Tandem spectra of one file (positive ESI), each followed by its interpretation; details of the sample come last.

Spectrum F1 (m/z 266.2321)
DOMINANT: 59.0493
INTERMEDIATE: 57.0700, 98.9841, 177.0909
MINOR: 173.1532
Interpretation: By mass alone: 59.0493 C3H7O+, 57.0700 C4H9+. Retention 10.1 min.

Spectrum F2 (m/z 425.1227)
DOMINANT: 383.1121 [C21H19O7+], 425.1224 [C23H21O8+ precursor]
INTERMEDIATE: 114.0909, 324.1017, 351.0864 [C20H15O6+], 369.0978, 374.3226, 393.0938
MINOR: 72.0807, 275.3417
Interpretation: Ion formula C23H21O8+; adduct and structure open. A better scan would help confirm this. Retention 10.1 min.

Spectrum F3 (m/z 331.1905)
DOMINANT: 91.0540 [C7H7+], 98.9841, 149.0232 [C8H5O3+], 149.0598 [C9H9O2+], 313.1790 [C20H25O3+]
INTERMEDIATE: 75.0260, 145.0645 [C10H9O+], 164.8889, 203.1068 [C13H15O2+], 267.1752
Interpretation: Best ion formula, uncertain: C20H27O4+. Retention 10.1 min.
Possible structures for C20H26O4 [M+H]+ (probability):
Carnosol, CC(C)c1cc2c(c(O)c1O)C13CCCC(C)(C)C1CC2OC3=O: 0.34
15-Hydroxy-7-oxodehydroabietic acid, CC(C)(O)c1ccc2c(c1)C(=O)CC1C(C)(C(=O)O)CCCC21C: 0.04
other: 0.62

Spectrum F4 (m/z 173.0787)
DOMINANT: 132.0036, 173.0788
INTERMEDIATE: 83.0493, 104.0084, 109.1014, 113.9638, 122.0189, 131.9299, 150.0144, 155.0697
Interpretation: Best ion formula, uncertain: C6H14NaO4+. The call may need more than this one scan. Retention 10.1 min.

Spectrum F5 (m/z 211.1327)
DOMINANT: 81.0334 [C5H5O+], 105.0334 [C7H5O+], 128.9505, 149.0591 [C9H9O2+], 171.0993
INTERMEDIATE: 83.0854 [C6H11+], 89.0594, 95.0491 [C6H7O+], 95.0852 [C7H11+], 193.1219 [C12H17O2+]
Interpretation: C12H19O3+; most likely C12H18O3 as [M+H]+. No structure assigned. Retention 10.2 min.

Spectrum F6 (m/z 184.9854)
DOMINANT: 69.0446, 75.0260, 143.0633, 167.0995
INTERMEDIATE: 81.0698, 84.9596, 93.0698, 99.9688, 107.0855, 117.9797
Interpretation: Unassigned. Retention 10.2 min.

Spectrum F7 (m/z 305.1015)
DOMINANT: 245.0807 [C14H13O4+], 247.0596 [C13H11O5+], 263.0910 [C14H15O5+], 286.2187
INTERMEDIATE: 75.0259, 221.0800 [C12H13O4+], 264.0944, 287.0892, 287.2213, 305.1019 [C16H17O6+ precursor]
Interpretation: Tentatively COc1cc(OC)c2c(O)c3c(cc2c1)OC(C)(O)CC3=O (C16H16O6, [M+H]+). Retention 10.2 min.
Possible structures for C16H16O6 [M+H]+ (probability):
COc1cc(OC)c2c(O)c3c(cc2c1)OC(C)(O)CC3=O: 0.53
other: 0.47

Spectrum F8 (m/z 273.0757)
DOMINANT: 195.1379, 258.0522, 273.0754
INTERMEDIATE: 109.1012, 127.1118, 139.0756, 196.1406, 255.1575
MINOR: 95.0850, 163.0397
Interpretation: C15H13O5+; most likely C15H12O5 as [M+H]+. No structure assigned. Retention 10.3 min.

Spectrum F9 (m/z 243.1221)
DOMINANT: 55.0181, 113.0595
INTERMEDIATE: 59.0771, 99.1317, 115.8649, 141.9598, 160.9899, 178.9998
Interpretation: By mass alone: 113.0595 C6H9O2+, 55.0181 C3H3O+. Formula candidates: C12H19O5+, score 0.49. Retention 10.3 min.

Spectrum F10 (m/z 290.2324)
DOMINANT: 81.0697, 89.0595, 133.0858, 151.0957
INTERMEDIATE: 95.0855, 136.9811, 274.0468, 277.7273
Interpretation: By mass alone: 133.0858 C6H13O3+, 89.0595 C4H9O2+, 81.0697 C6H9+. Commonly read as 133.0858 (polyethylene glycol unit), 89.0595 (polyethylene glycol unit), though other structures fit. Retention 10.3 min.

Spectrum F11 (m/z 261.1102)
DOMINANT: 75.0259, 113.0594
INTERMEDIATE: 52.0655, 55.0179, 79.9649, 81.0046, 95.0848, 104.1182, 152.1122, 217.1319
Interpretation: By mass alone: 113.0594 C6H9O2+, 104.1182 C4H14N3+, 55.0179 C3H3O+. Retention 10.3 min.

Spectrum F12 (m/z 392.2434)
DOMINANT: 72.0807 [C4H10N+], 149.0231 [C8H5O3+]
INTERMEDIATE: 75.0258, 114.0910 [C6H12NO+], 118.0867 [C5H12NO2+], 150.0264, 233.1531 [C15H21O2+]
MINOR: 75.0299, 184.0201, 389.0813
Interpretation: C22H34NO5+; most likely C22H33NO5 as [M+H]+. No structure assigned. Retention 10.3 min.
Possible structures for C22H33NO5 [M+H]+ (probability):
Berkedrimane A, CC(=O)NC(C(=O)OC1CCC(C)(C)C2CC=C3C(=O)OCC3C12C)C(C)C: 0.24
other: 0.76

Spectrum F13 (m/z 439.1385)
DOMINANT: 397.1280 [C22H21O7+], 439.1387 [C24H23O8+ precursor]
INTERMEDIATE: 365.1011 [C21H17O6+], 367.1175 [C21H19O6+], 383.1105, 398.1325, 407.1105
MINOR: 321.1100, 338.1148, 348.0981
Interpretation: [M+H]+ of C24H22O8; a weak lead is COc1cc2oc(=O)cc(OC)c2c(C)c1-c1c(OC)cc(C)c2c(OC)cc(=O)oc12 or something close to it. Likely class: Coumarins and derivatives. Retention 10.4 min.
Possible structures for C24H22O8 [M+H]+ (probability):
Kotanin, COc1cc(C)c2c(OC)cc(=O)oc2c1-c1c(OC)cc(C)c2c(OC)cc(=O)oc12: 0.30
COc1cc2oc(=O)cc(OC)c2c(C)c1-c1c(OC)cc(C)c2c(OC)cc(=O)oc12: 0.04
other: 0.66

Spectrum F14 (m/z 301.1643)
DOMINANT: 113.0597 [C6H9O2+], 248.0516, 257.0572
INTERMEDIATE: 55.0180 [C3H3O+], 153.0561, 239.0474
MINOR: 54.9689, 98.0683, 100.8862
Interpretation: Best ion formula, uncertain: C15H25O6+. Retention 10.4 min.
Possible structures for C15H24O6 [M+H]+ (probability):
2-[2-(2-prop-2-enoyloxypropoxy)propoxy]propyl prop-2-enoate, C=CC(=O)OCC(C)OCC(C)OCC(C)OC(=O)C=C: 0.33
C=CC(=O)OCC(C)OCC(C)OC(C)COC(=O)C=C: 0.14
C=CC(=O)OC(C)COCC(C)OCC(C)OC(=O)C=C: 0.09
3-[3-(3-prop-2-enoyloxypropoxy)propoxy]propyl prop-2-enoate, C=CC(=O)OCCCOCCCOCCCOC(=O)C=C: 0.03
other: 0.41

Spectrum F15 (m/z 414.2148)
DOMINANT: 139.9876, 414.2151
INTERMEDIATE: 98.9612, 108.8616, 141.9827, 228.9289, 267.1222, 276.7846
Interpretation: Tentatively CC(C)(C)C(=O)Nc1cc(NC(=O)C(C)(C)C)cc(NC(=O)C(C)(C)C)c1 (C21H33N3O3, [M+K]+). Another ion of the same compound would help confirm this. Retention 10.5 min.

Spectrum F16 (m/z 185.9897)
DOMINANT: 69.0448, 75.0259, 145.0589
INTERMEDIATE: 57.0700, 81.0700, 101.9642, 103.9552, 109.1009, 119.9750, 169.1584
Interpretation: Unassigned. Retention 10.5 min.

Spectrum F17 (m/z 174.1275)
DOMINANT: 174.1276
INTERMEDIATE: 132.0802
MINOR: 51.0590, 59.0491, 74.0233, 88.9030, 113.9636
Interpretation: C12H16N+; most likely C12H15N as [M+H]+. No structure assigned. Retention 10.5 min.

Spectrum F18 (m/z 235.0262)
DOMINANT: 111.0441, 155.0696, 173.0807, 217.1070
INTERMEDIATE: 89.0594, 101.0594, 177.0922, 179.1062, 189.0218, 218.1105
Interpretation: Precursor loses CH2O2 to 189.0218, SO3 to 155.0696. By mass alone: 155.0696 C8H11O3+, 111.0441 C6H7O2+, 101.0594 C5H9O2+, 89.0594 C4H9O2+. Retention 10.6 min.

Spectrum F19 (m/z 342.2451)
DOMINANT: 75.0261 [C3H7S+], 301.1394
INTERMEDIATE: 93.0366 [C3H9OS+], 105.0330 [C7H5O+], 117.0731 [C6H13S+], 131.1010, 163.0751 [C10H11O2+], 256.2079, 288.3603
MINOR: 109.1013 [C8H13+]
Interpretation: Best ion formula, uncertain: C19H36NO2S+. A better scan would help confirm this. Retention 10.6 min.

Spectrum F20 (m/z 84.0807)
DOMINANT: 53.0025, 56.0496 [C3H6N+], 84.0806 [C5H10N+ precursor]
Interpretation: Ion formula C5H10N+; adduct and structure open. A better scan would help confirm this. Retention 10.6 min.
Possible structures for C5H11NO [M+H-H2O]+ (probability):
N-Butylformamide, CCCCNC=O: 0.25
Isovaleramide, CC(C)CC(N)=O: 0.09
N-Isobutylformamide, CC(C)CNC=O: 0.06
N-propylacetamide, CCCNC(C)=O: 0.04
Pentanamide, CCCCC(N)=O: 0.04
other: 0.52

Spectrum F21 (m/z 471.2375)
DOMINANT: 89.0595, 231.0649 [C13H11O4+]
INTERMEDIATE: 71.0854 [C5H11+], 115.0433, 133.0858, 135.0442 [C8H7O2+], 137.0955 [C9H13O+]
MINOR: 58.9417, 60.9285, 62.9976
Interpretation: Best ion formula, uncertain: C27H35O7+. Retention 10.6 min.

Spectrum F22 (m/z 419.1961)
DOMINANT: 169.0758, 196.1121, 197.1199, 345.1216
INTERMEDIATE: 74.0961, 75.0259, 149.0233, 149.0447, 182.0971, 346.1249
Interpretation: By mass alone: 149.0447 C5H9O5+, 74.0961 C4H12N+. Retention 10.6 min.

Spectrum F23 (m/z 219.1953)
DOMINANT: 57.0701 [C4H9+], 89.0597
INTERMEDIATE: 55.0544 [C4H7+], 83.0854 [C6H11+], 107.0696 [C4H11O3+], 156.0738
MINOR: 113.0912
Interpretation: Tentatively 1-[2-(2-butoxyethoxy)ethoxy]butane, CCCCOCCOCCOCCCC (C12H26O3, [M+H]+). Likely class: Organooxygen compounds. Retention 10.7 min.
Possible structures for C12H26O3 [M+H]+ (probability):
1-[2-(2-butoxyethoxy)ethoxy]butane, CCCCOCCOCCOCCCC: 0.55
other: 0.45

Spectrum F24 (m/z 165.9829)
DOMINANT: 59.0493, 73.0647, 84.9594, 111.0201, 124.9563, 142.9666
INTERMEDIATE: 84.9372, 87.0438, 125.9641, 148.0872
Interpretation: Likely inorganic or metal-containing ion. A better scan would help confirm this. Retention 10.7 min.

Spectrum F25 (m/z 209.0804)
DOMINANT: 59.0493 [C3H7O+], 84.9596, 117.9594, 177.0545 [C10H9O3+]
INTERMEDIATE: 55.0179 [C3H3O+], 101.0595 [C5H9O2+], 125.9858, 149.0590 [C9H9O2+], 191.0696 [C11H11O3+], 209.0795 [C11H13O4+ precursor]
Interpretation: Ion formula C11H13O4+; adduct and structure open. Retention 10.7 min.
Possible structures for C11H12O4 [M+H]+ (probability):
Sinapaldehyde, COc1cc(C=CC=O)cc(OC)c1O: 0.19
Methyl ferulate, COC(=O)C=Cc1ccc(O)c(OC)c1: 0.06
other: 0.75

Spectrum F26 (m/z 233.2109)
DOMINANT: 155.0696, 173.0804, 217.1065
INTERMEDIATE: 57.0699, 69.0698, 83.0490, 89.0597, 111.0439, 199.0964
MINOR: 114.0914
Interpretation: By mass alone: 89.0597 C4H9O2+, 57.0699 C4H9+. Retention 10.7 min.

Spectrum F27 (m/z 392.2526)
DOMINANT: 149.0232 [C8H5O3+]
INTERMEDIATE: 75.0258, 117.0726, 207.1125 [C11H15N2O2+], 308.1967 [C16H26N3O3+]
MINOR: 57.0699 [C4H9+], 71.0854 [C5H11+], 150.0265, 283.2069, 374.2443 [C21H32N3O3+]
Interpretation: Best ion formula, uncertain: C21H34N3O4+. Retention 10.8 min.

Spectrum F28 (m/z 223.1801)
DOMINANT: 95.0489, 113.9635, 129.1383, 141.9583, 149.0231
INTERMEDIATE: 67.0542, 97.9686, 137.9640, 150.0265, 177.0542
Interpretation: Best ion formula, uncertain: C13H23N2O+. The call may need more than this one scan. Much of the strong signal is not assigned to this ion. Retention 10.8 min.

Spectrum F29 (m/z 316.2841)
DOMINANT: 107.0853 [C8H11+], 109.1010 [C8H13+], 121.1008 [C9H13+], 149.0594, 150.0633, 163.1483 [C12H19+]
INTERMEDIATE: 81.0696 [C6H9+], 95.0854 [C7H11+], 123.1165 [C9H15+], 135.1167 [C10H15+]
Interpretation: Best ion formula, uncertain: C18H38NO3+. The call may need more than this one scan. Retention 10.8 min.
Possible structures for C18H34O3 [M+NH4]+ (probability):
FA 18:1+1O, CCCCCCCCC1OC1CCCCCCCC(=O)O: 0.20
other: 0.80

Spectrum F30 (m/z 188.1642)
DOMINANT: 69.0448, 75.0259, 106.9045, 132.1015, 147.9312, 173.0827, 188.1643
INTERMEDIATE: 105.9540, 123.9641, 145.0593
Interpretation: Best ion formula, uncertain: C10H22NO2+. Much of the strong signal is not assigned to this ion. Retention 10.9 min.

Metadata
Organisms in the study include: Aspergillaceae sp., Meruliaceae sp.
Mass spectrometer: Q Exactive Plus
Preparation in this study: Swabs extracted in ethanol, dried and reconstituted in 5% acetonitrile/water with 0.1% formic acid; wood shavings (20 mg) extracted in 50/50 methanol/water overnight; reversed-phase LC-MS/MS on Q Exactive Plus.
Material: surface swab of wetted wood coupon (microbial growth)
Method: reverse phase LC-MS/MS, Q Exactive Plus
Extract: ethanol swab extract
Data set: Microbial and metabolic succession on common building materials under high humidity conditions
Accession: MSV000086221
